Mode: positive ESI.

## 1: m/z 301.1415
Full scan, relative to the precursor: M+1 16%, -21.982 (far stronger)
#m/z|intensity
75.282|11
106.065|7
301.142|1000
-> Tentative composition C16H22NaO4+. A better scan would help confirm this. RT 535 s. Collision energy 30.

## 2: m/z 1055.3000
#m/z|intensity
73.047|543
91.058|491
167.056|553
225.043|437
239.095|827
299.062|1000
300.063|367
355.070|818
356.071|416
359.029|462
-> Likely siloxane background ion. Estimated probability 0.95. RT 531 s. Collision energy 30.

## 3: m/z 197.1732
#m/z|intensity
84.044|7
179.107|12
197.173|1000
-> The ion is C12H22NO+. What was isolated is the M+1 isotope of that ion. RT 551 s. Collision energy 30.

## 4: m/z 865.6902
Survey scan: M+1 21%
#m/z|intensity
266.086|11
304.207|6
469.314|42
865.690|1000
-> Likely CCCCCCCCCCCCCCCCCC(=O)OCC1OC(OC2CCC3(C)C(=CCC4C3CCC3(C)C(C(C)CCC(CC)C(C)C)CCC43)C2)C(O)C(O)C1O or a close isomer (C53H94O7, [M+Na]+). Another ion of the same compound would help confirm this. Estimated probability 0.85. RT 533 s. Collision energy 30.

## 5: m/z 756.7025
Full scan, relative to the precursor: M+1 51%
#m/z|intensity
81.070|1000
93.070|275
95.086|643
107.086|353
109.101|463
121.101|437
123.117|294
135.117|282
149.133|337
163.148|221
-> Fragments with one fitting formula: 109.101 C8H13+, 95.086 C7H11+, 81.070 C6H9+. Ranked ion formulas (unconfirmed): C53H90NO+ 0.87. RT 544 s. Collision energy 30.

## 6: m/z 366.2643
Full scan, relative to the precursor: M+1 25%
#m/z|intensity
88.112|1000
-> Tentative composition C21H36NO4+. Estimated probability 0.83. RT 550 s. Collision energy 30.

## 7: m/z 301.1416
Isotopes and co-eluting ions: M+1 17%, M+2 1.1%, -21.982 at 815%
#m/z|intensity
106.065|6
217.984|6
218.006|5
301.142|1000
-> Tentative composition C16H22NaO4+. A better scan would help confirm this. RT 543 s. Collision energy 30.

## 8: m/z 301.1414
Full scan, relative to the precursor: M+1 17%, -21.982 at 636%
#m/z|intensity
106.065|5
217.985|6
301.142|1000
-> The ion is C16H22NaO4+. A better scan would help confirm this. RT 533 s. Collision energy 30.

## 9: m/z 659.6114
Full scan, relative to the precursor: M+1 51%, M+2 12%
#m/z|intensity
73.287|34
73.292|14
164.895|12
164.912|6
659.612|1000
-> Tentative composition C45H80NaO+. Another ion of the same compound would help confirm this. RT 525 s. Collision energy 30.

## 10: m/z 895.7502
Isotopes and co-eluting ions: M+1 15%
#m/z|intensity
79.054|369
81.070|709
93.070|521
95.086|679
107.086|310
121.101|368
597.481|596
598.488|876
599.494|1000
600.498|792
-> Fragments with one fitting formula: 95.086 C7H11+, 93.070 C7H9+, 81.070 C6H9+. RT 536 s. Collision energy 30.

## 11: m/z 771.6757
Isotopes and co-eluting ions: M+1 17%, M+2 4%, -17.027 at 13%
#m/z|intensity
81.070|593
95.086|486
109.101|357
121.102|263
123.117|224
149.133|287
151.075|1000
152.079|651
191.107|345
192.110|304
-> Fragments with one fitting formula: 109.101 C8H13+, 95.086 C7H11+, 81.070 C6H9+. RT 523 s. Collision energy 30.

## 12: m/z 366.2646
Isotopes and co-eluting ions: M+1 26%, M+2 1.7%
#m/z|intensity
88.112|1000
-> Tentative composition C21H36NO4+. Estimated probability 0.68. RT 526 s. Collision energy 30.

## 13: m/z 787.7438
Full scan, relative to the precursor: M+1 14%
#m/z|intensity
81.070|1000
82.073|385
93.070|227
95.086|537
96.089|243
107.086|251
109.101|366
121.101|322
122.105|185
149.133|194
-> Fragments with one fitting formula: 109.101 C8H13+, 95.086 C7H11+, 81.070 C6H9+. RT 547 s. Collision energy 30.

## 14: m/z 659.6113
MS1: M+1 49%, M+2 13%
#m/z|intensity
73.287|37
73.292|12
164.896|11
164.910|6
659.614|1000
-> Tentative composition C45H80NaO+. Another ion of the same compound would help confirm this. RT 527 s. Collision energy 30.

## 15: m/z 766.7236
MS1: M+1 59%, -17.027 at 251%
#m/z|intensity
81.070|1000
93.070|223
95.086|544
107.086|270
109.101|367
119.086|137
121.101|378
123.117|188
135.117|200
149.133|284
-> Fragments with one fitting formula: 109.101 C8H13+, 95.086 C7H11+, 81.070 C6H9+. RT 549 s. Collision energy 30.

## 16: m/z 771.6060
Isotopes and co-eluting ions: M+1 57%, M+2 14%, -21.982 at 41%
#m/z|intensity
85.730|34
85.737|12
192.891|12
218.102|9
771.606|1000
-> Tentative composition C53H80NaO2+. Another ion of the same compound would help confirm this. RT 555 s. Collision energy 30.

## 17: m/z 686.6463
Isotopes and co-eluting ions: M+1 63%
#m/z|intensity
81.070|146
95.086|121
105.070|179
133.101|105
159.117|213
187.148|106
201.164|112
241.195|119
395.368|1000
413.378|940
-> Ion C45H84NO3+, likely [M+NH4]+ of C45H80O3; structure open. Likely class: Steroids and steroid derivatives. Estimated probability 0.98. RT 544 s. Collision energy 30.

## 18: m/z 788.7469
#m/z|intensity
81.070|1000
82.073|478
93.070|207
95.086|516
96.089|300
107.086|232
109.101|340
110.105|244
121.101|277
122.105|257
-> Fragments with one fitting formula: 109.101 C8H13+, 95.086 C7H11+, 81.070 C6H9+. RT 547 s. Collision energy 30.

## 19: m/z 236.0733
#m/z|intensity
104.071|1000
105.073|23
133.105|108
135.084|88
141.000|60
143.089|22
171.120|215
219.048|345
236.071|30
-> Mass differences fit NH3 to 219.048. Fragments with one fitting formula: 104.071 C4H10NO2+. The spectrum may be mixed. RT 540 s. Collision energy 30.

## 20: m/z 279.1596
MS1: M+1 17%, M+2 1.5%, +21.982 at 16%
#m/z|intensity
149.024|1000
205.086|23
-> [M+H]+ of C16H22O4; a weak lead is Dibutyl phthalate, CCCCOC(=O)c1ccccc1C(=O)OCCCC or something close to it. Likely class: Benzene and substituted derivatives. Estimated probability 0.61. RT 540 s. Collision energy 30.
Structure candidates for C16H22O4 [M+H]+, most likely first: Dibutyl phthalate, CCCCOC(=O)c1ccccc1C(=O)OCCCC (0.47) | Diisobutyl phthalate, CC(C)COC(=O)c1ccccc1C(=O)OCC(C)C (0.05) | Octyl hydrogen phthalate, CCCCCCCCOC(=O)c1ccccc1C(=O)O (0.04) | none of these (0.44)

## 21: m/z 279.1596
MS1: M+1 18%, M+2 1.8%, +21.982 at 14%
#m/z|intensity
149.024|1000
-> [M+H]+ of C16H22O4; a weak lead is Dibutyl phthalate, CCCCOC(=O)c1ccccc1C(=O)OCCCC or something close to it. Likely class: Benzene and substituted derivatives. Estimated probability 0.61. RT 542 s. Collision energy 30.
Structure candidates for C16H22O4 [M+H]+, most likely first: Dibutyl phthalate, CCCCOC(=O)c1ccccc1C(=O)OCCCC (0.47) | Diisobutyl phthalate, CC(C)COC(=O)c1ccccc1C(=O)OCC(C)C (0.06) | Octyl hydrogen phthalate, CCCCCCCCOC(=O)c1ccccc1C(=O)O (0.05) | none of these (0.42)

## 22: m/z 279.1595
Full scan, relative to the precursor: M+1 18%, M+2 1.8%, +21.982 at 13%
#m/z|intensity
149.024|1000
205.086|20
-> [M+H]+ of C16H22O4; a weak lead is Dibutyl phthalate, CCCCOC(=O)c1ccccc1C(=O)OCCCC or something close to it. Likely class: Benzene and substituted derivatives. Estimated probability 0.61. RT 553 s. Collision energy 30.
Structure candidates for C16H22O4 [M+H]+, most likely first: Dibutyl phthalate, CCCCOC(=O)c1ccccc1C(=O)OCCCC (0.47) | Diisobutyl phthalate, CC(C)COC(=O)c1ccccc1C(=O)OCC(C)C (0.06) | Octyl hydrogen phthalate, CCCCCCCCOC(=O)c1ccccc1C(=O)O (0.05) | none of these (0.42)

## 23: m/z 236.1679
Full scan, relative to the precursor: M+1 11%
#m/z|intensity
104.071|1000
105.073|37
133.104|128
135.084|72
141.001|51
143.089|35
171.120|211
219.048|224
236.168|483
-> Fragments with one fitting formula: 104.071 C4H10NO2+. Ranked ion formulas (unconfirmed): C11H26NO2S+ 0.53. RT 523 s. Collision energy 30.

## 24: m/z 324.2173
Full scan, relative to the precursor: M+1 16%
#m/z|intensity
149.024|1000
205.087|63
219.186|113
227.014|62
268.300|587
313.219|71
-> Tentative composition C18H30NO4+. Estimated probability 0.82. RT 545 s. Collision energy 30.

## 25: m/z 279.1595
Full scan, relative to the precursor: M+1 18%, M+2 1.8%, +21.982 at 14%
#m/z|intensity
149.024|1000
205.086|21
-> [M+H]+ of C16H22O4; a weak lead is Dibutyl phthalate, CCCCOC(=O)c1ccccc1C(=O)OCCCC or something close to it. Likely class: Benzene and substituted derivatives. Estimated probability 0.61. RT 537 s. Collision energy 30.
Structure candidates for C16H22O4 [M+H]+, most likely first: Dibutyl phthalate, CCCCOC(=O)c1ccccc1C(=O)OCCCC (0.47) | Diisobutyl phthalate, CC(C)COC(=O)c1ccccc1C(=O)OCC(C)C (0.06) | Octyl hydrogen phthalate, CCCCCCCCOC(=O)c1ccccc1C(=O)O (0.05) | none of these (0.42)

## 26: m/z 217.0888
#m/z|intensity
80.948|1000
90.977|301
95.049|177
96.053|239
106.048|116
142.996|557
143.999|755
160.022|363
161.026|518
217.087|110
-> Mass differences fit C4H8 to 161.026. Fragments with one fitting formula: 95.049 C6H7O+. RT 541 s. Collision energy 30.

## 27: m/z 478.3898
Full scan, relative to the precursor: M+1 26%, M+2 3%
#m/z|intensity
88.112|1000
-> Tentative composition C29H52NO4+. Likely class: Steroids and steroid derivatives. Estimated probability 0.81. RT 529 s. Collision energy 30.

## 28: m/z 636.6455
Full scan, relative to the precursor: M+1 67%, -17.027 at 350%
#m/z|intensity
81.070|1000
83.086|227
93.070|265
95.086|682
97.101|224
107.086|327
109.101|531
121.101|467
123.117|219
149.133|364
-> Tentative composition C45H82N+. Another ion of the same compound would help confirm this. Estimated probability 0.75. RT 525 s. Collision energy 30.

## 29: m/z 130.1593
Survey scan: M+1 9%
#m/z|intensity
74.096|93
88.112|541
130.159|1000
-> Mass differences fit C3H6 to 88.112, C4H8 to 74.096. The ion is C8H20N+. Likely class: Organonitrogen compounds. Estimated probability 1.00. RT 537 s. Collision energy 30.

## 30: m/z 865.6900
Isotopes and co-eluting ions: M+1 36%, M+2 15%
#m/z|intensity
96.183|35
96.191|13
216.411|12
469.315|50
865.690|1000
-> The ion is C53H94NaO7+. Another ion of the same compound would help confirm this. RT 530 s. Collision energy 30.

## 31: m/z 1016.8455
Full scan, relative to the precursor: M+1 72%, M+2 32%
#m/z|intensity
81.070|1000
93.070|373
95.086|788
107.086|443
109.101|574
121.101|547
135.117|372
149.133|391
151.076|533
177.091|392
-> Fragments with one fitting formula: 109.101 C8H13+, 95.086 C7H11+, 81.070 C6H9+. RT 541 s. Collision energy 30.

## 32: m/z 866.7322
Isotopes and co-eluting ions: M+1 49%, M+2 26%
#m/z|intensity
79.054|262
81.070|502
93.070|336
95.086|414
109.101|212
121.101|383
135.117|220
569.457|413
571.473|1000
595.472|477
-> Fragments with one fitting formula: 95.086 C7H11+, 93.070 C7H9+, 81.070 C6H9+. RT 532 s. Collision energy 30.

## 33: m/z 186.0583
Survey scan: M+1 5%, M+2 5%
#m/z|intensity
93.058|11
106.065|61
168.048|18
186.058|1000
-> Mass differences fit H2O to 168.048. Tentative composition C8H12NO2S+. The call may need more than this one scan. Estimated probability 0.61. RT 548 s. Collision energy 30.

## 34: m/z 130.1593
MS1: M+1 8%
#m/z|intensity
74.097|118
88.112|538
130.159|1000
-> Mass differences fit C3H6 to 88.112, C4H8 to 74.097. The ion is C8H20N+. Estimated probability 1.00. RT 524 s. Collision energy 30.

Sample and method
Species: Arabidopsis thaliana
Mass spectrometer: Thermo Q Exactive HF hybrid Orbitrap
Material: plant tissue
Method: lipidomics, CSH C18, positive mode
Study: Arabidopsis Nit1 knockout metabolomics
Accession: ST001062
